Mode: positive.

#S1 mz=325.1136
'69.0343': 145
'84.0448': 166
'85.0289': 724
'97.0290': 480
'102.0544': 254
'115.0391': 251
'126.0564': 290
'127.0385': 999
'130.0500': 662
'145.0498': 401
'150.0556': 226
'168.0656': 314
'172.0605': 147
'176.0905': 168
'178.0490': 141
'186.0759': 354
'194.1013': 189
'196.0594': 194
Ion formula C12H21O10+; adduct and structure open. Observed at 0.3 min.

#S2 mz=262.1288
'84.0437': 194 C4H6NO+
'84.0803': 226 C5H10N+
'86.0973': 999 C5H12N+
'87.0322': 121
'98.0606': 197 C5H8NO+
'98.9783': 154
'112.0380': 218
'126.0553': 139 C6H8NO2+
'127.0386': 149 C6H7O3+
'130.0496': 376 C5H8NO3+
'132.1023': 686 C6H14NO2+
'147.0894': 156
'161.0696': 158
'174.1020': 169
'196.0609': 125 C9H10NO4+
'198.1127': 387 C10H16NO3+
'216.1220': 612 C10H18NO4+
'244.1194': 155
Likely formula C11H19NO6 ([M+H]+, ion C11H20NO6+). Likely class: Carboxylic acids and derivatives. (p = 0.80). Observed at 0.3 min.

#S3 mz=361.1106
'86.0983': 30
'127.0386': 30
'129.1006': 32
'136.9335': 33
'178.9911': 40
'185.0418': 74 C6H10NaO5+
'194.0828': 29
'199.0579': 51 C7H12NaO5+
'203.0536': 81
'239.0529': 40 C9H12NaO6+
'241.0676': 66 C9H14NaO6+
'253.0722': 31
'271.0797': 28
'329.0841': 999 C12H18NaO9+
'330.0858': 92
'343.0990': 520 C13H20NaO9+
'344.1019': 51
'361.1108': 960 C13H22NaO10+ precursor
Likely formula C13H22O10 ([M+Na]+, ion C13H22NaO10+). (p = 0.87). Observed at 0.4 min.

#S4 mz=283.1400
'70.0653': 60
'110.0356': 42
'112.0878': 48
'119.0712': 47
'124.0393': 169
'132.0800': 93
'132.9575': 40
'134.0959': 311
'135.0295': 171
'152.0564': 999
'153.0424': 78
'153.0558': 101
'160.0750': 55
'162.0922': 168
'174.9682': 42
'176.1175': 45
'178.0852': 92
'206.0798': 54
Tentative composition C12H19N4O4+. This scan alone may not settle the call. Some main peaks are unassigned, so the spectrum may be mixed. Observed at 0.5 min.

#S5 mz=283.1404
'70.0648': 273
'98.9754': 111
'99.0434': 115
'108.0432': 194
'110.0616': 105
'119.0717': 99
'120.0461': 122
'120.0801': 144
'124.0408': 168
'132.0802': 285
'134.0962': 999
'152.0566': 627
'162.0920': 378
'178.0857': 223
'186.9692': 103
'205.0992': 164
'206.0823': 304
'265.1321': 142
Fragments with one fitting formula: 134.0962 C9H12N+, 132.0802 C9H10N+, 70.0648 C4H8N+. Commonly read as 70.0648 (proline immonium), though other structures fit. No formula scored well. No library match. Observed at 0.5 min.

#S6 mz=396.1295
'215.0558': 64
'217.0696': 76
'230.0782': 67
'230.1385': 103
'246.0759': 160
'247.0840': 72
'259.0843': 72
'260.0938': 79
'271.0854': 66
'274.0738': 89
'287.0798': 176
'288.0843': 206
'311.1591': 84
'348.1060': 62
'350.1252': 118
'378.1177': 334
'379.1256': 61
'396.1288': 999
Mass differences fit H2O to 378.1177. No formula scored well. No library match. Observed at 0.5 min.

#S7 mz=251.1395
'72.0787': 32
'89.0388': 61 C7H5+
'98.9749': 43
'117.0329': 79 C8H5O+
'120.0815': 106 C8H10N+
'135.0438': 227 C8H7O2+ (piece *C=Cc1ccc(O)c(O)c1)
'145.0295': 241
'148.0520': 31
'163.0382': 999 C9H7O3+ caffeoyl acylium
'164.0437': 83
'178.0518': 48
'195.1127': 59 C10H15N2O2+
'232.1544': 115
Likely Caffeoyl putrescin, NCCCCNC(=O)C=Cc1ccc(O)c(O)c1 (C13H18N2O3, [M+H]+). Likely class: Cinnamic acids and derivatives. (p = 0.86). Observed at 0.6 min.
Candidates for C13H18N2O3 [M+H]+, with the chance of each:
- Caffeoyl putrescin, NCCCCNC(=O)C=Cc1ccc(O)c(O)c1 (86%)
- none of these (14%)

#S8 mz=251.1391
'72.0817': 21
'89.0372': 25
'107.0494': 32
'110.0754': 19
'117.0327': 69 C8H5O+
'120.0832': 20
'135.0435': 230 C8H7O2+ (piece *C=Cc1ccc(O)c(O)c1)
'136.0457': 33
'145.0288': 232
'146.0376': 26
'163.0387': 999 C9H7O3+ caffeoyl acylium
'164.0403': 53
'165.0439': 19
'232.1538': 22
Likely Caffeoyl putrescin, NCCCCNC(=O)C=Cc1ccc(O)c(O)c1 (C13H18N2O3, [M+H]+). Likely class: Cinnamic acids and derivatives. (p = 0.88). Observed at 0.7 min.
Candidates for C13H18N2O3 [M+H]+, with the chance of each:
- Caffeoyl putrescin, NCCCCNC(=O)C=Cc1ccc(O)c(O)c1 (88%)
- none of these (12%)

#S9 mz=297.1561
'108.0454': 86
'117.0575': 180 C8H7N+•
'120.0793': 66
'128.0670': 56
'132.0814': 999 C9H10N+
'133.0825': 113
'157.0778': 54
'159.0894': 223
'160.0756': 112 C10H10NO+
'174.1007': 57
'178.0476': 53
'188.0728': 76
'192.1023': 591 C11H14NO2+
'193.1040': 71
'219.1153': 143
'234.1245': 89 C12H16N3O2+
'235.1273': 48
'279.1468': 52
Tentative composition C13H21N4O4+. (p = 0.58). Observed at 1.5 min.
Candidates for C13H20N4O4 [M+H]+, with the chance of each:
- COC(=O)C(CCCNC(=N)N)n1c(C=O)ccc1CO (in silico) (15%)
- none of these (85%)

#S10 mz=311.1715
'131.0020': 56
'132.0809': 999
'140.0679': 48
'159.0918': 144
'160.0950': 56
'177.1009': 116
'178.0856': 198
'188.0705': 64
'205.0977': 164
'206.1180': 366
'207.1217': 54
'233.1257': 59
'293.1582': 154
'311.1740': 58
Formula candidates: C14H23N4O4+ (71% of fragment height). Top candidate: [M+H]+ of C14H22N4O4. Under C14H23N4O4+: peaks explained: 206.1180 C12H16NO2+, 205.0977 C11H13N2O2+, 188.0705 C11H10NO2+, 178.0856 C10H12NO2+, 159.0918 C10H11N2+, 132.0809 C9H10N+. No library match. Observed at 3.0 min.

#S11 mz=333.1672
'70.0656': 40 C4H8N+
'95.0605': 40 C5H7N2+
'111.0577': 46
'132.0462': 75
'151.0594': 53
'164.0721': 51
'179.0835': 50
'245.0919': 399 C13H13N2O3+
'259.1187': 671 C13H15N4O2+
'261.1230': 40
'284.1135': 184 C14H14N5O2+
'285.1133': 42
'291.1460': 999 C14H19N4O3+
'292.1482': 163
'302.1258': 385 C14H16N5O3+
'333.1694': 108 C15H21N6O3+ precursor
Tentative composition C15H21N6O3+. (p = 0.71). Observed at 3.8 min.

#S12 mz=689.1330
'131.0019': 38
'199.0751': 33
'287.0565': 177
'309.0368': 999 C15H10NaO6+
'310.0395': 152
'317.0833': 113 C11H18NaO9+
'359.0951': 93 C13H20NaO10+
'385.0689': 35
'403.0894': 81
'603.1317': 338 C26H28NaO15+
'604.1380': 69
'622.0199': 70
'645.1407': 154 C28H30NaO16+
'671.1129': 33
'689.1313': 443 C29H30NaO18+ precursor
[M+Na]+ of C29H30O18; a weak lead is Luteolin 7-O-(2-apiosyl-6-malonyl)-glucoside, O=C(O)CC(=O)OCC1OC(Oc2cc(O)c3c(=O)cc(-c4ccc(O)c(O)c4)oc3c2)C(OC2OCC(O)(CO)C2O)C(O)C1O or something close to it. Likely class: Flavonoids. (p = 0.52). Observed at 4.2 min.

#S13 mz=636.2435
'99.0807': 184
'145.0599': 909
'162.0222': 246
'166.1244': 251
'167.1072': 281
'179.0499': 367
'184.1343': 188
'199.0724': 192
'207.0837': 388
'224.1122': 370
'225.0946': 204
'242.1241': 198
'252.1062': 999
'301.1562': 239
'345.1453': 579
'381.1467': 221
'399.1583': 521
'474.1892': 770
Mass differences fit C6H10O5 to 474.1892. Fragments with one fitting formula: 167.1072 C10H15O2+, 99.0807 C6H11O+. No formula scored well. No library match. Observed at 4.2 min.

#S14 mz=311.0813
'92.0494': 281 C6H6N+ (piece *c1ccc(N)cc1)
'108.0443': 456 C6H6NO+
'109.0473': 26
'110.0603': 19
'125.0584': 19
'127.0508': 35
'141.0548': 40 C7H9O3+
'154.0612': 104 C6H8N3O2+ (piece *Nc1cc(OC)nc(OC)n1)
'155.0687': 76
'156.0113': 340 C6H6NO2S+ (piece *S(=O)(=O)c1ccc(N)cc1)
'156.0767': 999 C6H10N3O2+ (piece *Nc1cc(OC)nc(OC)n1)
'157.0147': 20
'157.0793': 58
'173.0583': 97
'218.0225': 95 C6H8N3O4S+ (piece *S(=O)(=O)Nc1cc(OC)nc(OC)n1)
'230.0787': 44
'245.1038': 102 C12H13N4O2+
'311.0806': 163 C12H15N4O4S+ precursor
Likely Sulfadimethoxine, COc1cc(NS(=O)(=O)c2ccc(N)cc2)nc(OC)n1 (C12H14N4O4S, [M+H]+). (p = 0.79). Observed at 4.5 min.
Candidates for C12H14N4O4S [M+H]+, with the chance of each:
- Sulfadimethoxine, COc1cc(NS(=O)(=O)c2ccc(N)cc2)nc(OC)n1 (79%)
- sulphamoprine, COc1cc(OC)nc(NS(=O)(=O)c2ccc(N)cc2)n1 (9%)
- Sulfadoxine, COc1ncnc(NS(=O)(=O)c2ccc(N)cc2)c1OC (5%)
- none of these (7%)

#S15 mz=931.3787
'389.1107': 31
'405.1023': 155 C16H21O12+
'407.1174': 110
'408.1290': 36
'433.1015': 59
'449.0916': 277
'450.0931': 49
'451.1091': 494
'452.1087': 72
'503.2633': 43
'505.2896': 28 C39H37+
'521.2693': 100
'522.2698': 33
'769.3271': 75
'887.3949': 133
'888.3885': 38
'889.4024': 50
'931.3767': 999 C41H64NaO22+ precursor
Tentative composition C41H64NaO22+. (p = 0.69). Observed at 4.7 min.

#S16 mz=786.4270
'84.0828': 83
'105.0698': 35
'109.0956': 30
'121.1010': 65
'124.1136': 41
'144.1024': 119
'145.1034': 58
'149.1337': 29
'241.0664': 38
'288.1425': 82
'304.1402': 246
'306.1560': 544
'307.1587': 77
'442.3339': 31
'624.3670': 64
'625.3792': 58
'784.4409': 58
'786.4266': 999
Fragments with one fitting formula: 144.1024 C7H14NO2+, 121.1010 C9H13+, 105.0698 C8H9+. No formula scored well. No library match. Observed at 4.7 min.

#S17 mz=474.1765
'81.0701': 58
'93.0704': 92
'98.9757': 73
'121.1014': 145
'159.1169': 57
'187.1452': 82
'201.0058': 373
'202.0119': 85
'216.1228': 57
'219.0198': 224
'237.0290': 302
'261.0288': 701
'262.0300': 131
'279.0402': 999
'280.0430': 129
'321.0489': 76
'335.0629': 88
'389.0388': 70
Fragments with one fitting formula: 159.1169 C12H15+, 121.1014 C9H13+, 93.0704 C7H9+, 81.0701 C6H9+. No formula scored well. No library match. Observed at 4.7 min.

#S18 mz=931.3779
'389.1094': 43
'405.1025': 171 C16H21O12+
'406.1031': 36
'407.1159': 142 C14H24NaO12+
'408.1231': 31
'433.0953': 29 C15H22NaO13+
'449.0895': 245 C15H22NaO14+
'450.0961': 48
'451.1058': 556 C15H24NaO14+
'452.1089': 85
'453.1115': 29
'467.0706': 23
'503.2612': 30 C26H40NaO8+
'521.2805': 59 C21H45O14+
'769.3359': 23 C30H57O22+
'887.3905': 115 C40H64NaO20+
'888.3962': 58
'931.3776': 999 C41H64NaO22+ precursor
Tentative composition C41H64NaO22+. (p = 0.69). Observed at 4.8 min.

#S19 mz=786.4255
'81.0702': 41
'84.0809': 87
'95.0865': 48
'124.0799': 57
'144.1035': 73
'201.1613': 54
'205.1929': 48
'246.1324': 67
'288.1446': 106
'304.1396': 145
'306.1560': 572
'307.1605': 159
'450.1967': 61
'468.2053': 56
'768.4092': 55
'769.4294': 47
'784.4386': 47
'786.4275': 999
Fragments with one fitting formula: 84.0809 C5H10N+, 81.0702 C6H9+. Commonly read as 84.0809 (lysine or pipecolate immonium), though other structures fit. No formula scored well. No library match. Observed at 4.8 min.

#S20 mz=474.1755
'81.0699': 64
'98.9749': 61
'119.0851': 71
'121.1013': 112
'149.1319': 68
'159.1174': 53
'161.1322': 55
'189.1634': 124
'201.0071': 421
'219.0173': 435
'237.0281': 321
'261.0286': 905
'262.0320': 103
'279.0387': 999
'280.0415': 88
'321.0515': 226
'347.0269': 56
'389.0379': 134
Fragments with one fitting formula: 161.1322 C12H17+, 159.1174 C12H15+, 149.1319 C11H17+, 121.1013 C9H13+, 119.0851 C9H11+, 81.0699 C6H9+. No formula scored well. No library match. Observed at 4.8 min.

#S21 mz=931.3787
'389.1076': 34 C16H21O11+
'405.1024': 178 C16H21O12+
'406.1057': 33
'407.1151': 144 C14H24NaO12+
'433.0978': 25
'449.0912': 260
'450.0953': 44
'451.1060': 435 C15H24NaO14+
'452.1101': 95
'453.1094': 27
'467.0733': 22
'503.2626': 28
'521.2721': 68 C26H42NaO9+
'522.2759': 21
'769.3274': 27
'887.3849': 111 C40H64NaO20+
'888.3876': 50
'931.3782': 999 C41H64NaO22+ precursor
Tentative composition C41H64NaO22+. (p = 0.69). Observed at 4.8 min.

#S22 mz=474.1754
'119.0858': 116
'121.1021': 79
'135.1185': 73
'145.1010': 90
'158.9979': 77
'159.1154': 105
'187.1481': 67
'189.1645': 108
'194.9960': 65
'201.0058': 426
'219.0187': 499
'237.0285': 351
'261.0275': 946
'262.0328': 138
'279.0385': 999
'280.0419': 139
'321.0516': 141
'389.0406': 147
Fragments with one fitting formula: 145.1010 C11H13+, 119.0858 C9H11+. No formula scored well. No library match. Observed at 4.8 min.

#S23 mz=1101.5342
'85.0286': 109 C4H5O2+
'127.0380': 89 C6H7O3+
'129.0545': 388 C6H9O3+
'145.0494': 265 C6H9O4+
'147.0648': 999 C6H11O4+
'149.1322': 67 C11H17+
'163.0604': 343 C6H11O5+
'163.1490': 69 C12H19+
'177.1631': 93 C13H21+
'215.1807': 65
'255.0853': 140 C12H15O6+
'271.2415': 508 C20H31+
'272.2456': 127
'273.0978': 256 C12H17O7+
'309.1183': 844 C12H21O9+
'310.1230': 94
'325.1125': 205 C12H21O10+
'471.1705': 70 C18H31O14+
[M+H]+ of C50H84O26; a weak lead is C=CC(C)(CCC=C(C)CCC=C(C)CCC=C(C)COC1OC(COC2OC(C)C(O)C(O)C2O)C(O)C(O)C1OC1OC(CO)C(O)C(O)C1O)OC1OC(CO)C(OC2OC(CO)C(O)C(O)C2O)C(O)C1O or something close to it. Likely class: Prenol lipids. (p = 0.53). Observed at 4.8 min.
Candidates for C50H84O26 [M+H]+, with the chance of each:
- C=CC(C)(CCC=C(C)CCC=C(C)CCC=C(C)COC1OC(COC2OC(C)C(O)C(O)C2O)C(O)C(O)C1OC1OC(CO)C(O)C(O)C1O)OC1OC(CO)C(O)C(O)C1OC1OC(CO)C(O)C(O)C1O (20%)
- Capsianoside III, C=CC(C)(CCC=C(C)CCC=C(C)CCC=C(C)COC1OC(CO)C(O)C(O)C1OC1OC(COC2OC(C)C(O)C(O)C2O)C(O)C(O)C1O)OC1OC(CO)C(O)C(O)C1OC1OC(CO)C(O)C(O)C1O (17%)
- C=CC(C)(CCC=C(C)CCC=C(C)CCC=C(C)COC1OC(COC2OC(C)C(O)C(O)C2O)C(O)C(O)C1OC1OC(CO)C(O)C(O)C1O)OC1OC(CO)C(OC2OC(CO)C(O)C(O)C2O)C(O)C1O (5%)
- C=CC(C)(CCC=C(C)CCC=C(C)C(O)CC=C(C)COC1OC(COC2OC(C)C(O)C(O)C2O)C(OC2OC(C)C(O)C(O)C2O)C(O)C1O)OC1OC(CO)C(O)C(O)C1OC1OC(CO)C(O)C(O)C1O (4%)
- none of these (54%)

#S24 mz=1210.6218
'84.0809': 68 C5H10N+
'85.0284': 37
'129.0547': 65 C6H9O3+
'144.1019': 54 C7H14NO2+
'147.0652': 40 C6H11O4+
'271.2427': 22
'306.1559': 61 C13H24NO7+
'450.1977': 153 C19H32NO11+
'451.2008': 33
'466.1927': 120 C19H32NO12+
'467.1966': 25
'468.2083': 999 C19H34NO12+
'469.2120': 199
'470.2135': 43
'614.2661': 35
'756.4551': 20
'1064.5654': 30
'1210.6211': 930 C57H96NO26+ precursor
Tentative composition C57H96NO26+. (p = 0.54). Observed at 4.9 min.

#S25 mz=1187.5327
'105.0184': 370 C3H5O4+
'127.0390': 441 C6H7O3+
'129.0545': 455 C6H9O3+
'145.0496': 660 C6H9O4+
'147.0652': 918 C6H11O4+
'163.0601': 234 C6H11O5+
'213.0396': 361 C9H9O6+
'231.0500': 719 C9H11O7+
'249.0609': 999 C9H13O8+
'255.0865': 274 C12H15O6+
'271.2426': 733 C20H31+
'273.0970': 350 C12H17O7+
'309.1179': 660 C12H21O9+
'359.0970': 442 C15H19O10+
'377.1081': 286 C15H21O11+
'393.1024': 253 C15H21O12+
'395.1180': 459 C15H23O12+
'411.1136': 428 C15H23O13+
Tentative composition C53H87O29+. Another ion of the same compound would help confirm this. (p = 0.68). Observed at 4.9 min.

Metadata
Source given for the study: food metagenome
Mass spectrometer: maXis
Preparation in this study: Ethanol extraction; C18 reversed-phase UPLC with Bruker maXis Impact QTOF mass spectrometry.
This injection: extract: ethanol; material: food; method: C18 RP-UPLC, Bruker maXis Impact QTOF
Title: ONR - Human Diet - QTOF
Tags: food
